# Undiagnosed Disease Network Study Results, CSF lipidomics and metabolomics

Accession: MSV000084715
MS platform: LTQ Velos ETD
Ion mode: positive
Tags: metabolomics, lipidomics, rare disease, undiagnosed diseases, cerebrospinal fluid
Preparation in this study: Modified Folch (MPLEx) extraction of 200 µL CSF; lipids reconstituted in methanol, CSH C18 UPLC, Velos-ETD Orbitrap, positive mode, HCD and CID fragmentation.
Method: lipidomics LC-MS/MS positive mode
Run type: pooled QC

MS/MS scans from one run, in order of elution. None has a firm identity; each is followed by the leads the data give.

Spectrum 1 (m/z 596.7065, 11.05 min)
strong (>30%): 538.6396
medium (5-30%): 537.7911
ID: Likely inorganic or metal-containing ion. Confidence 0.65.

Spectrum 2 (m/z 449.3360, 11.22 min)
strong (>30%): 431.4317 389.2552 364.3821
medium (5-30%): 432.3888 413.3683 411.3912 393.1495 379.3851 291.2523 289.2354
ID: Ion formula probably C26H45N2O4+. This scan alone may not settle the call. Some main peaks are unassigned, so the spectrum may be mixed.

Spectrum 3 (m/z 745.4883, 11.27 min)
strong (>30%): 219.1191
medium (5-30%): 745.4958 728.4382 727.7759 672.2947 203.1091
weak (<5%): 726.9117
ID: Ion formula probably C44H65N4O6+. Another ion of the same compound would help confirm this. Some main peaks are unassigned, so the spectrum may be mixed.

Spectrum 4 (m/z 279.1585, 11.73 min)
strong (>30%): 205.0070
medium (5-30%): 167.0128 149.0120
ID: The ion is C16H23O4+. This scan alone may not settle the call. Some main peaks are unassigned, so the spectrum may be mixed.

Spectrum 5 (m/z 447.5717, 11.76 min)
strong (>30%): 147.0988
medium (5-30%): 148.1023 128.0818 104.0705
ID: Low-mass fragments fit 128.0818 C5H10N3O+, 104.0705 C4H10NO2+. No confident formula. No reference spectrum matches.

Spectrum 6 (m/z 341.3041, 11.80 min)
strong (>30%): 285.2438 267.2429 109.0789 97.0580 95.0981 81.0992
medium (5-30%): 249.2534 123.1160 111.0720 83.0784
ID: Ion formula probably C21H41O3+. This scan alone may not settle the call. Some main peaks are unassigned, so the spectrum may be mixed.

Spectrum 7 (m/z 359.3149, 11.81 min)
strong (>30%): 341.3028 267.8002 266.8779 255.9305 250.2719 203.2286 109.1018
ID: The ion is C21H43O4+. This scan alone may not settle the call.

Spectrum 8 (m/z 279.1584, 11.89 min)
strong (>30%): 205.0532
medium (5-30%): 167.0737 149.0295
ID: The ion is C16H23O4+. This scan alone may not settle the call. Some main peaks are unassigned, so the spectrum may be mixed.

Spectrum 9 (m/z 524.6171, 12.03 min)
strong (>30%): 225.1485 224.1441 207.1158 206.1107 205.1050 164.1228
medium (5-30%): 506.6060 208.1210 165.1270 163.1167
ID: Likely inorganic or metal-containing ion. This scan alone may not settle the call. Confidence 0.78.

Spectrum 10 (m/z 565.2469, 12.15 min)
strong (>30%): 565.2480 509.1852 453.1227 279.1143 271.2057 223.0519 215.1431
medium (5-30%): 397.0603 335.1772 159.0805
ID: Ion formula probably C29H43O7P2+. Confidence 0.58.
Peak formulas, by exact mass: 159.0805 C11H11O+; 215.1431 C15H19O+; 223.0519 C11H12O3P+; 271.2057 C19H27O+; 279.1143 C15H20O3P+; 335.1772 C19H28O3P+; 397.0603 C17H19O7P2+; 453.1227 C21H27O7P2+; 509.1852 C25H35O7P2+ (C4H8 lost); 565.2480 C29H43O7P2+ precursor

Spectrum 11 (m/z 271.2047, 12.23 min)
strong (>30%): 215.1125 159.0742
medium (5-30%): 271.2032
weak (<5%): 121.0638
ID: The ion is C19H27O+. This scan alone may not settle the call. Some main peaks are unassigned, so the spectrum may be mixed.

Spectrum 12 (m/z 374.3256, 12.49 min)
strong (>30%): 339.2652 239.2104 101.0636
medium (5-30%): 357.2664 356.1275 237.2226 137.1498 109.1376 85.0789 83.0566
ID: Ion formula probably C21H44NO4+. This scan alone may not settle the call. Some main peaks are unassigned, so the spectrum may be mixed.

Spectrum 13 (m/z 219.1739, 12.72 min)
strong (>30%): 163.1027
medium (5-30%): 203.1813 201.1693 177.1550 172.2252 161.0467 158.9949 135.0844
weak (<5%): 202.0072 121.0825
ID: Ion formula probably C15H23O+. This scan alone may not settle the call. Some main peaks are unassigned, so the spectrum may be mixed.

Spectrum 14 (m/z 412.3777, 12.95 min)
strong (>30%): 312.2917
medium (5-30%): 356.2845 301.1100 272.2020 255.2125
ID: The ion is C25H50NO3+. This scan alone may not settle the call.

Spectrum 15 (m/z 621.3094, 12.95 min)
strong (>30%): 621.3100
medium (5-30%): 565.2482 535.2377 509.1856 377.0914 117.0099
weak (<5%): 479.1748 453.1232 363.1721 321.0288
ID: C33H51O7P2+; most likely C33H50O7P2 as [M+H]+. No structure assigned. This scan alone may not settle the call. Confidence 0.83.
Structure candidates for C33H50O7P2 [M+H]+, most likely first: 29% CC(C)(C)c1ccc(OP2OCC3(CO2)COP(=O)(Oc2ccc(C(C)(C)C)cc2C(C)(C)C)OC3)c(C(C)(C)C)c1; 3% CC(C)(C)c1ccc(OP2(=O)OCC3(CO2)COP(=O)(c2ccc(C(C)(C)C)cc2C(C)(C)C)OC3)c(C(C)(C)C)c1 (in silico); 68% not listed
Peak formulas, by exact mass: 321.0288 C11H15O7P2+; 363.1721 C20H28O4P+; 377.0914 C15H23O7P2+; 453.1232 C21H27O7P2+; 479.1748 C24H33O6P2+; 509.1856 C25H35O7P2+; 535.2377 C28H41O6P2+ (C5H10O lost); 565.2482 C29H43O7P2+ (C4H8 lost); 621.3100 C33H51O7P2+ precursor
